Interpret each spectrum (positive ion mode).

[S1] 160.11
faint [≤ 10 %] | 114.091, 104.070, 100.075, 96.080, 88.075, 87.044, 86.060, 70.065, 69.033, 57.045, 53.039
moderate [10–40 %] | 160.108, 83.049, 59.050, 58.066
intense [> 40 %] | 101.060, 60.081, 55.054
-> By mass alone: 101.060 C5H9O2+, 87.044 C4H7O2+, 86.060 C4H8NO+, 83.049 C5H7O+, 60.081 C3H10N+, 59.050 C3H7O+, 58.066 C3H8N+, 57.045 C2H5N2+, 55.054 C4H7+. Elutes at 11.2 min.

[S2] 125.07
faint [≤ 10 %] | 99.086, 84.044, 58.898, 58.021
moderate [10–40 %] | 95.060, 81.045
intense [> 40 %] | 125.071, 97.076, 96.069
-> By mass alone: 97.076 C5H9N2+, 95.060 C5H7N2+, 84.044 C4H6NO+, 81.045 C4H5N2+. Elutes at 11.2 min.

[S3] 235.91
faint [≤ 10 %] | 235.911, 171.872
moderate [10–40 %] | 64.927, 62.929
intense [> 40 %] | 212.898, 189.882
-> Likely inorganic or metal-containing ion. Estimated probability 0.80. Elutes at 11.2 min.

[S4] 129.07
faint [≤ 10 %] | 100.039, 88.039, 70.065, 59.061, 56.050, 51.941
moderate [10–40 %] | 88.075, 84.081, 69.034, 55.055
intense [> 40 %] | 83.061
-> No annotation. Elutes at 11.2 min.

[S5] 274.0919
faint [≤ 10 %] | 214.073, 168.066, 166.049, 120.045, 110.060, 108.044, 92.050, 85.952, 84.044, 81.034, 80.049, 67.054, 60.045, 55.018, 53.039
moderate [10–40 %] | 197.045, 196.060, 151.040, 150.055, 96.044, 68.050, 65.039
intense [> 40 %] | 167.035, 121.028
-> By mass alone: 168.066 C8H10NO3+, 110.060 C6H8NO+, 108.044 C6H6NO+, 96.044 C5H6NO+, 92.050 C6H6N+, 84.044 C4H6NO+, 81.034 C5H5O+, 80.049 C5H6N+, 68.050 C4H6N+, 67.054 C5H7+, 65.039 C5H5+, 60.045 C2H6NO+, 55.018 C3H3O+, 53.039 C4H5+. Elutes at 11.2 min.

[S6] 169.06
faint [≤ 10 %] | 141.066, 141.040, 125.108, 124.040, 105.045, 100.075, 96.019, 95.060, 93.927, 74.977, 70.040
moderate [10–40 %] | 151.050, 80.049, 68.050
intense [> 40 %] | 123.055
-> By mass alone: 124.040 C6H6NO2+, 100.075 C5H10NO+, 80.049 C5H6N+, 68.050 C4H6N+. Elutes at 11.2 min.

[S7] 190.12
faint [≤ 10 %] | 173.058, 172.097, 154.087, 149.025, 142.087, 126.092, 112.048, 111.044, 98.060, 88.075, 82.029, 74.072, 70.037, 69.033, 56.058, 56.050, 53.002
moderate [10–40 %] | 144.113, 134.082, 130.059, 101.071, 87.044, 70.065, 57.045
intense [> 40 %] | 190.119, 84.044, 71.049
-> By mass alone: 144.113 C6H14N3O+, 142.087 C7H12NO2+, 134.082 C5H12NO3+, 126.092 C7H12NO+, 101.071 C4H9N2O+, 98.060 C5H8NO+, 88.075 C4H10NO+, 87.044 C4H7O2+, 84.044 C4H6NO+, 74.072 C2H8N3+, 71.049 C4H7O+, 70.065 C4H8N+, 69.033 C4H5O+, 57.045 C2H5N2+, 56.050 C3H6N+. Commonly read as 84.044 (glutamate or glutamine fragment), 70.065 (proline immonium), though other structures fit. Elutes at 11.2 min.

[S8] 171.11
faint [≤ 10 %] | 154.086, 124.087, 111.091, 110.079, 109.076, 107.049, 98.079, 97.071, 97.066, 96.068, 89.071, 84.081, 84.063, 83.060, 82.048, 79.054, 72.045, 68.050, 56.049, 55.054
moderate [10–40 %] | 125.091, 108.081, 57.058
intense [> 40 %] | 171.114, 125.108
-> By mass alone: 124.087 C6H10N3+. Elutes at 11.3 min.

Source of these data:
Source: Homo sapiens
Instrument: Q Exactive
Sample metadata: extract: chloroform/methanol/water (1:3:1); clinical group: resistant hypertension patients; smoking: NonSmoker; method: pHILIC, Q Exactive, positive mode MS/MS; material: urine
Study: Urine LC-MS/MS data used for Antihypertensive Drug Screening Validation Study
